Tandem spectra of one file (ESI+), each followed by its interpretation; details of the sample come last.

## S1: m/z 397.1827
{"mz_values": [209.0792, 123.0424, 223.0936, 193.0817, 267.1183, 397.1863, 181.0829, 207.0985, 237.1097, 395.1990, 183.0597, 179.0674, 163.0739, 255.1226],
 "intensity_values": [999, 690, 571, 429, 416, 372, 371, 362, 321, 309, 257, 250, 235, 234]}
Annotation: Likely formula C18H30O8 ([M+Na]+, ion C18H30NaO8+). A better scan would help confirm this. Retention 13.1 min.
Peak formulas, by exact mass: 123.0424: C5H8NaO2+; 163.0739: C8H12NaO2+; 179.0674: C8H12NaO3+; 181.0829: C8H14NaO3+; 207.0985: C10H16NaO3+; 209.0792: C9H14NaO4+; 223.0936: C10H16NaO4+; 237.1097: C11H18NaO4+; 397.1863: C18H30NaO8+ (precursor)

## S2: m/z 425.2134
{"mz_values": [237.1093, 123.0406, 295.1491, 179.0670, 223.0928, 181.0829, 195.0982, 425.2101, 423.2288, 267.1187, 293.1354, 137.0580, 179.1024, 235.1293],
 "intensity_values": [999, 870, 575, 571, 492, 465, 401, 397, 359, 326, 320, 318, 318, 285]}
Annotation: Likely formula C20H34O8 ([M+Na]+, ion C20H34NaO8+). Retention 12.9 min.
Peak formulas, by exact mass: 123.0406: C5H8NaO2+; 137.0580: C6H10NaO2+; 179.0670: C8H12NaO3+; 181.0829: C8H14NaO3+; 195.0982: C9H16NaO3+; 223.0928: C10H16NaO4+; 235.1293: C12H20NaO3+; 237.1093: C11H18NaO4+; 267.1187: C12H20NaO5+; 293.1354: C14H22NaO5+

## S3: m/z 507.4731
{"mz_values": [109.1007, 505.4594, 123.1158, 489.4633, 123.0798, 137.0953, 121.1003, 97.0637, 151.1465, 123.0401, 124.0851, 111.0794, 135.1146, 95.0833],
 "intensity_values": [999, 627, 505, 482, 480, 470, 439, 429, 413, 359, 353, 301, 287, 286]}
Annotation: Losses from the precursor: H2O to 489.4633. Retention 10.0 min.

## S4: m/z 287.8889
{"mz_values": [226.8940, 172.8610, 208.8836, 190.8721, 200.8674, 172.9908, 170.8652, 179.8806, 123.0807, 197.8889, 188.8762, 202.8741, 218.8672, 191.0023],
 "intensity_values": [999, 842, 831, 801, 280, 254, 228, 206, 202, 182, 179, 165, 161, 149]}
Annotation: Reads as inorganic or metal-containing ion. Retention 13.5 min.

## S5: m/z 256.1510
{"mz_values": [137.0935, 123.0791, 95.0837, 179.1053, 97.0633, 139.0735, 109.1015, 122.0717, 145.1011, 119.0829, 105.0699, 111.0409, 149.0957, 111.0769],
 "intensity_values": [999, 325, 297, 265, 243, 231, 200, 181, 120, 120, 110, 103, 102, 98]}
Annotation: Unassigned. Retention 8.8 min.

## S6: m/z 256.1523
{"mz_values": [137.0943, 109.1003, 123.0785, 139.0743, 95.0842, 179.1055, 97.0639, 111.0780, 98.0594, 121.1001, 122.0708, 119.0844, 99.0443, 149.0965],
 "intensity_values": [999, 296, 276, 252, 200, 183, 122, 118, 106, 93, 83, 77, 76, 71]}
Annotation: Composition C13H22NO4+; not identified further. Much of the strong signal is not assigned to this ion. Retention 10.5 min.

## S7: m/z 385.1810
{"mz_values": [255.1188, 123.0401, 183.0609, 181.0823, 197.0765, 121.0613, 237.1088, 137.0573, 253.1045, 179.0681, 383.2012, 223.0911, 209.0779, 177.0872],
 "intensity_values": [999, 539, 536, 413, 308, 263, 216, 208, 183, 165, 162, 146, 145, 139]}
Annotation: Best ion formula, uncertain: C17H30NaO8+. Retention 12.6 min.
Peak formulas, by exact mass: 121.0613: C6H10NaO+; 137.0573: C6H10NaO2+; 179.0681: C8H12NaO3+; 209.0779: C9H14NaO4+; 237.1088: C11H18NaO4+; 253.1045: C11H18NaO5+; 255.1188: C11H20NaO5+

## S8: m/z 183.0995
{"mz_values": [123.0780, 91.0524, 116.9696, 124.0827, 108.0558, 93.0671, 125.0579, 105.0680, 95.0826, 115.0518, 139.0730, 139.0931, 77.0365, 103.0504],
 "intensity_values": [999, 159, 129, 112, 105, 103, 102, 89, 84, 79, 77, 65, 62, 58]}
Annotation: Best ion formula, uncertain: C6H11N6O+. Retention 9.8 min.

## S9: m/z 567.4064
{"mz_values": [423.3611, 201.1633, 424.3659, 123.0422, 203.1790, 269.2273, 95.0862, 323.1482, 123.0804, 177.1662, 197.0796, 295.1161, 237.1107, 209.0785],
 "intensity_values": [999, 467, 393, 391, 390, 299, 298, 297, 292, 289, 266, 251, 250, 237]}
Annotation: Best ion formula, uncertain: C36H55O5+. A better scan would help confirm this. Retention 7.6 min.
Peak formulas, by exact mass: 95.0862: C7H11+; 177.1662: C13H21+; 197.0796: C10H13O4+; 201.1633: C15H21+; 203.1790: C15H23+; 237.1107: C13H17O4+; 269.2273: C20H29+; 423.3611: C30H47O+

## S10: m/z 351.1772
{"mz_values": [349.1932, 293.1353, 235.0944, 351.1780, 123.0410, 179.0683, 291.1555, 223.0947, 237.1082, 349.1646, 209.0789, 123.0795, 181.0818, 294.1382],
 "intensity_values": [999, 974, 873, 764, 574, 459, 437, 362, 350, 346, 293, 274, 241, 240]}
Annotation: Likely formula C17H28O6 ([M+Na]+, ion C17H28NaO6+). Retention 13.2 min.
Peak formulas, by exact mass: 123.0410: C5H8NaO2+; 179.0683: C8H12NaO3+; 209.0789: C9H14NaO4+; 223.0947: C10H16NaO4+; 235.0944: C11H16NaO4+; 291.1555: C15H24NaO4+ (C2H4O2 lost); 293.1353: C14H22NaO5+ (C3H6O lost); 351.1780: C17H28NaO6+ (precursor)

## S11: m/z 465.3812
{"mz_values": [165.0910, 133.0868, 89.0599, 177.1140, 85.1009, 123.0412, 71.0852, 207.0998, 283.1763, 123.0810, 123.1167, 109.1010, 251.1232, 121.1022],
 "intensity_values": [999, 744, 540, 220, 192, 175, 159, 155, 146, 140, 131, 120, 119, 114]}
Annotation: Best ion formula, uncertain: C25H53O7+. A better scan would help confirm this. Retention 7.3 min.
Peak formulas, by exact mass: 71.0852: C5H11+; 85.1009: C6H13+; 109.1010: C8H13+; 121.1022: C9H13+; 123.1167: C9H15+; 165.0910: C10H13O2+; 283.1763: C12H27O7+
Possible structures for C25H52O7 [M+H]+ (probability): CCCCCCCCCCCCCOCCOCCOCCOCCOCCOCCO, p=0.31; CC(C)CCCCCCCCCCOCCOCCOCCOCCOCCOCCO, p=0.03; none of these, p=0.66

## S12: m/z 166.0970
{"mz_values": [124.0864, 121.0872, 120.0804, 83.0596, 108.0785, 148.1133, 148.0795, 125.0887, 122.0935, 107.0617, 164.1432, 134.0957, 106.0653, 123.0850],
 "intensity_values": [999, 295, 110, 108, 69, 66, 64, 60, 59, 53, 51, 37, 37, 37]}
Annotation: Likely formula C8H11N3O ([M+H]+, ion C8H12N3O+). A better scan would help confirm this. Retention 13.2 min.
Peak formulas, by exact mass: 83.0596: C4H7N2+ (C4H5NO lost); 107.0617: C6H7N2+ (C2H5NO lost); 124.0864: C6H10N3+ (C2H2O lost)

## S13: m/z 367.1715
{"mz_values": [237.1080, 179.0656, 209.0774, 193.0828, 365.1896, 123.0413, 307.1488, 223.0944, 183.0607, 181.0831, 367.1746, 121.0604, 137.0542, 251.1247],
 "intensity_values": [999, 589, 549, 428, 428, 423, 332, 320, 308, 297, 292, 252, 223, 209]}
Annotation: Losses from the precursor: C2H4O2 to 307.1488. Retention 12.7 min.

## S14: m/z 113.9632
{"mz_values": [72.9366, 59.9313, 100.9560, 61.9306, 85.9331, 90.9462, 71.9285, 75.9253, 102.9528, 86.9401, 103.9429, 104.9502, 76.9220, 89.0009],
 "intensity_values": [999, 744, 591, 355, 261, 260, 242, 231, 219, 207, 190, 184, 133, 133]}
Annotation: Reads as inorganic or metal-containing ion. Retention 13.3 min.

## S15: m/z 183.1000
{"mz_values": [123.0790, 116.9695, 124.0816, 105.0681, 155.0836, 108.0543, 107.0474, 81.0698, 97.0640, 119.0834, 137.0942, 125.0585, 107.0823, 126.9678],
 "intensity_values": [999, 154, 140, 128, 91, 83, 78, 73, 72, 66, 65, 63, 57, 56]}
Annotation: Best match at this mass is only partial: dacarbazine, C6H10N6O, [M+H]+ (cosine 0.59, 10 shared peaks). Retention 10.9 min.

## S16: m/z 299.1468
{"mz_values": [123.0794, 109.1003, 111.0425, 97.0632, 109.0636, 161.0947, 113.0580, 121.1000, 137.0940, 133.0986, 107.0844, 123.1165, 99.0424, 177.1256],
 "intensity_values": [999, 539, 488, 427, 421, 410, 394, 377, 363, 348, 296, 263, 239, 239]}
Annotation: Best ion formula, uncertain: C15H23O6+. Retention 10.4 min.

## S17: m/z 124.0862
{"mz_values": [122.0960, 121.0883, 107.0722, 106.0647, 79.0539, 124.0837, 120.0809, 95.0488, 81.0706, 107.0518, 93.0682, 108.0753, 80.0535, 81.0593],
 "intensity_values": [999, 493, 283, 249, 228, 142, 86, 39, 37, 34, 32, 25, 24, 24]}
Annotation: Best ion formula, uncertain: C6H10N3+. A better scan would help confirm this. Much of the strong signal is not assigned to this ion. Retention 13.2 min.

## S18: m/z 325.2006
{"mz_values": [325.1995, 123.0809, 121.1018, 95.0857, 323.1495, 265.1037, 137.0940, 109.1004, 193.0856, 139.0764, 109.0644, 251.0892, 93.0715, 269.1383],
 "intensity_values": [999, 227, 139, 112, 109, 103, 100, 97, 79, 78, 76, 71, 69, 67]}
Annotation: Losses from the precursor: C4H8 to 269.1383. Small ions: 93.0715 C7H9+. Retention 7.3 min.

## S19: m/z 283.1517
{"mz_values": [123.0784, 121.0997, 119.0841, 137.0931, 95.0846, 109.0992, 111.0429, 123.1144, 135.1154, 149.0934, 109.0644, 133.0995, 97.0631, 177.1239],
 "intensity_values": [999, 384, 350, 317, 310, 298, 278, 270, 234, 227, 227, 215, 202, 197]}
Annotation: Losses from the precursor: C6H10O4 to 137.0931, C6H10O5 to 121.0997. Retention 10.1 min.

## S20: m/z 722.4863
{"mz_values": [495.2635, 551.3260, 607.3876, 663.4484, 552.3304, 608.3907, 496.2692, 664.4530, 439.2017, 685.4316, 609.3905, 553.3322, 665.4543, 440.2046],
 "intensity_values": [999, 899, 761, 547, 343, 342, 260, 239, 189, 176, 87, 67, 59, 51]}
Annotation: Ranked ion formulas (unconfirmed): C40H68NO10+ (90% of fragment height). Retention 11.2 min.

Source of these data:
Organism: Homo sapiens
Acquired on: maXis
Sample metadata: extract: 90% ethanol, resuspended in 50% methanol; material: feces (swab extract); method: C18 RP-UHPLC, positive ESI, Bruker maXis Impact HD
Project: feeding study
